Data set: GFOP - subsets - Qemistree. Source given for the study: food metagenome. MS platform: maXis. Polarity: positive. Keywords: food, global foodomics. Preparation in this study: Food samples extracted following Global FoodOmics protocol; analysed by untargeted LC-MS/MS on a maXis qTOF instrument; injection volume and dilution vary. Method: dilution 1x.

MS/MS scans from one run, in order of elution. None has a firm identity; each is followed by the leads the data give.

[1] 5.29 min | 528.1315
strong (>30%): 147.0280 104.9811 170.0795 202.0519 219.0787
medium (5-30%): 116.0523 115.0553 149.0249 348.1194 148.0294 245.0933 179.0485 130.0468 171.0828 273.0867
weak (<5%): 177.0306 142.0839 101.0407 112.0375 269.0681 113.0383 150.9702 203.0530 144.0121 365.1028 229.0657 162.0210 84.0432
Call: Ranked ion formulas (unconfirmed): C26H26NO9S+ 0.21.

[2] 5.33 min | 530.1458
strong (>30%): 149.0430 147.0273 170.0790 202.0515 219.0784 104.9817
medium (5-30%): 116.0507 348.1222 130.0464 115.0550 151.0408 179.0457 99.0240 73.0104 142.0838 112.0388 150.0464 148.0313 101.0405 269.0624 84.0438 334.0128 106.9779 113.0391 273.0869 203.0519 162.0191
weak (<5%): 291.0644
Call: Likely siloxane background ion.

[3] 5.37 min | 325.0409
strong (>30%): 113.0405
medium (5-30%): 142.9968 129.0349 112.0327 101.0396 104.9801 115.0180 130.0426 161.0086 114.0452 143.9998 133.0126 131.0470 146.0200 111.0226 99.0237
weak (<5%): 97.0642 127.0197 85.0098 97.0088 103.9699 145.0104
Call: Ranked ion formulas (unconfirmed): C12H13N4O3S2+ 0.28.

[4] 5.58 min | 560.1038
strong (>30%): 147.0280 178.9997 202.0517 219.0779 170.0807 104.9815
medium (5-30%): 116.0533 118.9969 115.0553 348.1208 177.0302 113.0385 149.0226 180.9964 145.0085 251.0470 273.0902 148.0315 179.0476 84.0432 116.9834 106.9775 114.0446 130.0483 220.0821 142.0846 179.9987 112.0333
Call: Ranked ion formulas (unconfirmed): C22H26NO14S+ 0.49.

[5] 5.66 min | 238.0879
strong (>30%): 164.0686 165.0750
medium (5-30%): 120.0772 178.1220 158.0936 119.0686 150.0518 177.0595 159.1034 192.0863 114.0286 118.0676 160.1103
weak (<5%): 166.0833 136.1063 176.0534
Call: Ranked ion formulas (unconfirmed): C12H16NO2S+ 0.73; C15H12NO2+ 0.24. Top candidate: [M+H]+ of C12H15NO2S. Under C12H16NO2S+: main product ions: 178.1220 C11H16NO+, 166.0833 C9H12NO2+, 164.0686 C9H10NO2+, 160.1103 C11H14N+, 158.0936 C11H12N+, 150.0518 C8H8NO2+, 118.0676 C5H12NS+.

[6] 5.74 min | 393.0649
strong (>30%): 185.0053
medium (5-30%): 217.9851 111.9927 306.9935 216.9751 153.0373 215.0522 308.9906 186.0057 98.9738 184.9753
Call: Ranked ion formulas (unconfirmed): C13H18N2O10P+ 0.10.

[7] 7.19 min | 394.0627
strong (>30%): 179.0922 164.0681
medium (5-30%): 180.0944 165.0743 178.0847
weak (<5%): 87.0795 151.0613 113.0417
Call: Ranked ion formulas (unconfirmed): C12H17N3O10P+ 0.23.

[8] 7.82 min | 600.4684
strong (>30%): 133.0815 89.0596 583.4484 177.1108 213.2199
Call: [M+NH4]+ of C30H62O10; a weak lead is Polidocanol, CCCCCCCCCCCCOCCOCCOCCOCCOCCOCCOCCOCCOCCO or something close to it. Class: Organooxygen compounds.
Assigned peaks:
- 89.0596 C4H9O2+
- 177.1108 C8H17O4+
- 213.2199 C14H29O+
Candidates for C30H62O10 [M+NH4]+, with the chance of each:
- Polidocanol, CCCCCCCCCCCCOCCOCCOCCOCCOCCOCCOCCOCCOCCO 0.68
- other 0.32

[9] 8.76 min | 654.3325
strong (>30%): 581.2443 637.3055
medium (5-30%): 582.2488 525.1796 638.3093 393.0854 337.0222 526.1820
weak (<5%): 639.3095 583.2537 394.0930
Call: Ranked ion formulas (unconfirmed): C29H52NO15+ 0.23; C35H48N3O9+ 0.12; C47H44NO2+ 0.11. Precursor loses NH3 to 637.3055.

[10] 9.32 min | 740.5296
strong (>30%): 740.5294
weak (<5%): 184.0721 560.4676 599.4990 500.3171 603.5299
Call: Ranked ion formulas (unconfirmed): C41H74NO10+ 0.21. Precursor loses C6H12O6 to 560.4676.

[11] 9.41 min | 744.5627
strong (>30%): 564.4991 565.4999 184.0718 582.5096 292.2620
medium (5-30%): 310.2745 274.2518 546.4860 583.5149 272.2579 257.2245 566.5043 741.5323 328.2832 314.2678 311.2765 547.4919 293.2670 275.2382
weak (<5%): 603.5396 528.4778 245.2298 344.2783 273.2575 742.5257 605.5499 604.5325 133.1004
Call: Precursor loses C6H10O5 to 582.5096, C6H12O6 to 564.4991.

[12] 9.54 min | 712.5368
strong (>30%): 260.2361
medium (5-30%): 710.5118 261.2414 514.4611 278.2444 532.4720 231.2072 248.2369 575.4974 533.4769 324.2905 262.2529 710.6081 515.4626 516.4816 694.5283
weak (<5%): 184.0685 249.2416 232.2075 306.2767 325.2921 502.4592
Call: Tentatively the lipid HexCer 34:3;O3 (C40H73NO9, [M+H]+).
Assigned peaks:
- 231.2072 C17H27+
- 248.2369 C17H30N+
- 260.2361 C18H30N+
- 262.2529 C18H32N+
- 278.2444 C18H32NO+
- 306.2767 C20H36NO+
- 502.4592 C33H60NO2+
- 514.4611 C34H60NO2+
- 532.4720 C34H62NO3+
- 533.4769 C31H65O6+
- 575.4974 C37H67O4+

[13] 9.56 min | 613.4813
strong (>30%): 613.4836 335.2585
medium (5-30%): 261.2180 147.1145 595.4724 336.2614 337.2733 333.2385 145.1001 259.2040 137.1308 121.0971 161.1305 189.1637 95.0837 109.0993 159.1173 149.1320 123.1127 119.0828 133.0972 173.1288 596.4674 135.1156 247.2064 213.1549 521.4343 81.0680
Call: Composition C39H65O5+; not identified further. Class: Glycerolipids.
Assigned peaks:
- 81.0680 C6H9+
- 95.0837 C7H11+
- 109.0993 C8H13+
- 119.0828 C9H11+
- 135.1156 C10H15+
- 137.1308 C10H17+
- 145.1001 C11H13+
- 147.1145 C11H15+
- 149.1320 C11H17+
- 161.1305 C12H17+
- 173.1288 C13H17+
- 189.1637 C14H21+
- 259.2040 C18H27O+
- 261.2180 C18H29O+
- 333.2385 C21H33O3+
- 337.2733 C21H37O3+
- 521.4343 C36H57O2+ (loss of C3H8O3)
- 595.4724 C39H63O4+ (loss of H2O)
- 613.4836 C39H65O5+ (precursor)

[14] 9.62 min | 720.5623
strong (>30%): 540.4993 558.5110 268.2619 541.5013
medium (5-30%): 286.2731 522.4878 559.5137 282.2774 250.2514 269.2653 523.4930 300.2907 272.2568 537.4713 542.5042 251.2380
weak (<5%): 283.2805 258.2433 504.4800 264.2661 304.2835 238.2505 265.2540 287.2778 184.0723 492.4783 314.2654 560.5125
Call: Composition C39H78NO10+; not identified further.
Assigned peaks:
- 238.2505 C16H32N+
- 250.2514 C17H32N+
- 264.2661 C18H34N+
- 268.2619 C17H34NO+
- 272.2568 C16H34NO2+
- 282.2774 C18H36NO+
- 286.2731 C17H36NO2+
- 304.2835 C17H38NO3+
- 522.4878 C33H64NO3+

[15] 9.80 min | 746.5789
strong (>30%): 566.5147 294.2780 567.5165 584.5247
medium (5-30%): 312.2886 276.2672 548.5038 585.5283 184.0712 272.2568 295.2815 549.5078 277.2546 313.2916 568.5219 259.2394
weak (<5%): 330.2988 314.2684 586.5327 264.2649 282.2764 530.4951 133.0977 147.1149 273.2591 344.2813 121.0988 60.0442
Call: Tentatively the lipid HexCer 35:1;O4 (C41H79NO10, [M+H]+).
Assigned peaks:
- 259.2394 C19H31+
- 272.2568 C16H34NO2+
- 276.2672 C19H34N+
- 294.2780 C19H36NO+
- 312.2886 C19H38NO2+
- 548.5038 C35H66NO3+
- 566.5147 C35H68NO4+
- 584.5247 C35H70NO5+

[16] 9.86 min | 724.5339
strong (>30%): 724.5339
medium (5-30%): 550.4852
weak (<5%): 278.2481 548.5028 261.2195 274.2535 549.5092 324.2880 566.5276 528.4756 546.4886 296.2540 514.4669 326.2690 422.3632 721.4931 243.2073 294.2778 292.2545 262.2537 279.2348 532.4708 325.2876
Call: Probably HexCer 33:1;O3, C39H75NO9, as [M+Na]+. Another ion of the same compound would help confirm this.
Assigned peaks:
- 261.2195 C18H29O+
- 278.2481 C18H32NO+
- 294.2778 C19H36NO+
- 324.2880 C20H38NO2+
- 325.2876 C24H37+
- 326.2690 C19H36NO3+
- 422.3632 C26H48NO3+
- 528.4756 C33H63NNaO2+
- 532.4708 C34H62NO3+
- 546.4886 C35H64NO3+
- 548.5028 C35H66NO3+
- 566.5276 C37H69NNaO+
- 724.5339 C39H75NNaO9+ (precursor)

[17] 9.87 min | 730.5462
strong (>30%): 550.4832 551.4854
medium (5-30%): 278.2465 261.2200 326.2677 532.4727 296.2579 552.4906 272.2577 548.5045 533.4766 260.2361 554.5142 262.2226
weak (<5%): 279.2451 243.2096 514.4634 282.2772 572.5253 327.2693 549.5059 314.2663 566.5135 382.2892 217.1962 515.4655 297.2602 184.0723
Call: C40H76NO10+; most likely C40H75NO10 as [M+H]+. No structure assigned.
Assigned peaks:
- 243.2096 C18H27+
- 260.2361 C18H30N+
- 261.2200 C18H29O+
- 272.2577 C16H34NO2+
- 278.2465 C18H32NO+
- 296.2579 C18H34NO2+
- 326.2677 C19H36NO3+
- 532.4727 C34H62NO3+
- 550.4832 C34H64NO4+
- 554.5142 C34H68NO4+

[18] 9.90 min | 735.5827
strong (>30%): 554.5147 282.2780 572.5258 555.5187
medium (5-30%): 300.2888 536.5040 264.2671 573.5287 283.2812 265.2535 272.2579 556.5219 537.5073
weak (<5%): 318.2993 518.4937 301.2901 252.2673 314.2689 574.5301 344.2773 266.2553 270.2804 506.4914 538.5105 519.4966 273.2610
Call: Tentatively the lipid HexCer 34:0;O4 (C40H79NO10, [M+H]+). What was isolated is the M+1 isotope of that ion.

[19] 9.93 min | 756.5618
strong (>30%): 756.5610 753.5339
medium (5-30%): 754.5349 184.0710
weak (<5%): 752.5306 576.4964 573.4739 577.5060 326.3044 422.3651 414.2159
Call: Composition C40H79NNaO10+; not identified further. Another ion of the same compound would help confirm this.
